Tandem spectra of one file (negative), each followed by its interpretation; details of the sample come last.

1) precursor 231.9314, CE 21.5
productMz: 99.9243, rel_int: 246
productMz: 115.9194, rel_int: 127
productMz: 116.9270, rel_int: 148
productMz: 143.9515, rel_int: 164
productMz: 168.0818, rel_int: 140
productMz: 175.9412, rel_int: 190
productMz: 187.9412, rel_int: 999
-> Likely inorganic or metal-containing ion. The spectrum may be mixed. Retention time: 472 s.

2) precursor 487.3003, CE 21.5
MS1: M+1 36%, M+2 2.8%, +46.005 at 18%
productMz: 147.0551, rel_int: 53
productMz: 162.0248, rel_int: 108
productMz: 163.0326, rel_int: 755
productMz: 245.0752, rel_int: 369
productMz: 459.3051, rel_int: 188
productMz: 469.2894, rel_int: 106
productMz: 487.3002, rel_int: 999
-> Neutral losses: H2O to 469.2894, CO to 459.3051. Formula: undetermined. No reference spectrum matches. Retention time: 471 s.

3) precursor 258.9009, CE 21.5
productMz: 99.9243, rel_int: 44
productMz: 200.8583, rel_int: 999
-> Likely inorganic or metal-containing ion. This scan alone may not settle the call. Retention time: 475 s.

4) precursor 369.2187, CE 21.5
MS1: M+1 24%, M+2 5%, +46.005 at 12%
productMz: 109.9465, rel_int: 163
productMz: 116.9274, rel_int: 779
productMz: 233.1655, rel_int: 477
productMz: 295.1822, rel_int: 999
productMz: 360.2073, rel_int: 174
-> Ion formula probably C22H29N2O3-. Retention time: 476 s.
Annotated peaks: 233.1655: C14H21N2O- loss of C8H8O2 | 295.1822: C19H23N2O- loss of C3H6O2

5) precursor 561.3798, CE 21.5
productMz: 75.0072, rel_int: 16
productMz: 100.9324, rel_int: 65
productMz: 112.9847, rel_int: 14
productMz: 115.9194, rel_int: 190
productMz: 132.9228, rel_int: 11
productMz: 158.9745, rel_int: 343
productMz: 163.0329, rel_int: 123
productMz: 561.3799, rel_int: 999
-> Ion formula probably C33H53O7-. This scan alone may not settle the call. The spectrum may be mixed. Retention time: 473 s.

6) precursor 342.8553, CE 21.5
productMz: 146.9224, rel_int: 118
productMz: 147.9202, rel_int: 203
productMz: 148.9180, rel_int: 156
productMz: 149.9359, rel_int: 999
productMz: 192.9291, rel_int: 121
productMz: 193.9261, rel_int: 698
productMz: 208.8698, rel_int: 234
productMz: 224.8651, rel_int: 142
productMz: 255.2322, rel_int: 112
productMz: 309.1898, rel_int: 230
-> Likely inorganic or metal-containing ion. Retention time: 476 s.

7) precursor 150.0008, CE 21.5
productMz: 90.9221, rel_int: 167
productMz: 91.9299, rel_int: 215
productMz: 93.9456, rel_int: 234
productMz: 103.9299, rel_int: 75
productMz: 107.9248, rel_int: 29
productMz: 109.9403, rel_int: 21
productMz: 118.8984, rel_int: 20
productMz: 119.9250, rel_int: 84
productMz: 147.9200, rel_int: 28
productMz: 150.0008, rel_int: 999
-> Likely inorganic or metal-containing ion. The spectrum may be mixed. Retention time: 474 s.

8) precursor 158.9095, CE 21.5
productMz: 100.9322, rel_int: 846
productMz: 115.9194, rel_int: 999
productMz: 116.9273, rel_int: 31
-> Likely inorganic or metal-containing ion. The spectrum may be mixed. Retention time: 473 s.

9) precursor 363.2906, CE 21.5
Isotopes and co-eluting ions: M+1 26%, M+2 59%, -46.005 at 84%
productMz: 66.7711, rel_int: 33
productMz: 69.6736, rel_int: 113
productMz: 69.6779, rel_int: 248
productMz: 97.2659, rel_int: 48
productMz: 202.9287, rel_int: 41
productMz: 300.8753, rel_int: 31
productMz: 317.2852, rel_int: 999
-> Ion formula C23H39O3-; adduct and structure open. Retention time: 474 s.
Annotated peaks: 317.2852: C22H37O- loss of CH2O2

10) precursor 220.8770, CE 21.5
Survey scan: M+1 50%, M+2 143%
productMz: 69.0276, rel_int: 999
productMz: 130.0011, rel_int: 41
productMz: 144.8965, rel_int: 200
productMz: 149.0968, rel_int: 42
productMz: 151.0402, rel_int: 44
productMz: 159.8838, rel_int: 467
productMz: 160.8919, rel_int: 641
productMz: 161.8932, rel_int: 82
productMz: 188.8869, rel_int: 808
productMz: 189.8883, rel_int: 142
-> Likely inorganic or metal-containing ion. Retention time: 473 s.

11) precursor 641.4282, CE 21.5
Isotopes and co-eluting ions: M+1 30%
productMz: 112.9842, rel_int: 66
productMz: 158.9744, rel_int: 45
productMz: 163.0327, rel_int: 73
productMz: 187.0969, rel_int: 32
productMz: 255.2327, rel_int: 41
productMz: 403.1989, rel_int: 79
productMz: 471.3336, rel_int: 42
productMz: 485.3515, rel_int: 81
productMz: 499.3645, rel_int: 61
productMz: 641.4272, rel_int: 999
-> Ion formula probably C35H61O10-. This scan alone may not settle the call. Retention time: 471 s.

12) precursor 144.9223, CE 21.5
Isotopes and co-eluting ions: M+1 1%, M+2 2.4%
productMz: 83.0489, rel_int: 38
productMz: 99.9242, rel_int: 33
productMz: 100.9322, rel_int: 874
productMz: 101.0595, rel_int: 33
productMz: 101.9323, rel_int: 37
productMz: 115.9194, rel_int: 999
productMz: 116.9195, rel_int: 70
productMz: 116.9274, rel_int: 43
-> Likely inorganic or metal-containing ion. Retention time: 471 s.

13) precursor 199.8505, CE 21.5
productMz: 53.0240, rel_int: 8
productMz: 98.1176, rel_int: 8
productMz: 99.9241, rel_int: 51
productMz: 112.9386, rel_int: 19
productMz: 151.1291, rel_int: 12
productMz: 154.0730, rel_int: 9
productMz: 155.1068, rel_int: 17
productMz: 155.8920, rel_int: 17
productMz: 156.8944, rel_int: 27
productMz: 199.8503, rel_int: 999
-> Likely inorganic or metal-containing ion. Retention time: 474 s.

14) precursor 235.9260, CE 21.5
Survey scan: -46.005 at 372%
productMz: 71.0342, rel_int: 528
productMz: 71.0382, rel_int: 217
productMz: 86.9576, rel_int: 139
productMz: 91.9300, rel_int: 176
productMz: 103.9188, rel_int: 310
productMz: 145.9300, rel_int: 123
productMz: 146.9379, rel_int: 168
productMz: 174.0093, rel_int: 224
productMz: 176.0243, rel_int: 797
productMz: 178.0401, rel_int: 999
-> Likely inorganic or metal-containing ion. This scan alone may not settle the call. Retention time: 476 s.

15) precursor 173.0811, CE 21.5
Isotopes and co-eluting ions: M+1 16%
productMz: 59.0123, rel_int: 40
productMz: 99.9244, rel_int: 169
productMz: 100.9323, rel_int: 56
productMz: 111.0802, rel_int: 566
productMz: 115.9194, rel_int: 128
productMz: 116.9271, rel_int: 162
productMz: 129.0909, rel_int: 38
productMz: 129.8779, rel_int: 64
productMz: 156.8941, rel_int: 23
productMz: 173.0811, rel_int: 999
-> Likely inorganic or metal-containing ion. This scan alone may not settle the call. Retention time: 475 s.

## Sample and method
Species: Solanum lycopersicum
Mass spectrometer: Thermo Q Exactive Plus Orbitrap
Preparation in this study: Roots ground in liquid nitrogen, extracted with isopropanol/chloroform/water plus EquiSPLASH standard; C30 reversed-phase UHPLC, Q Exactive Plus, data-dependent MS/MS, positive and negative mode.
Method: C30 reversed phase, negative mode
Material: roots
Treatment: control (no waterlogging)
Extract: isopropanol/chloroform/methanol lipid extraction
Strain: Moneymaker
Project: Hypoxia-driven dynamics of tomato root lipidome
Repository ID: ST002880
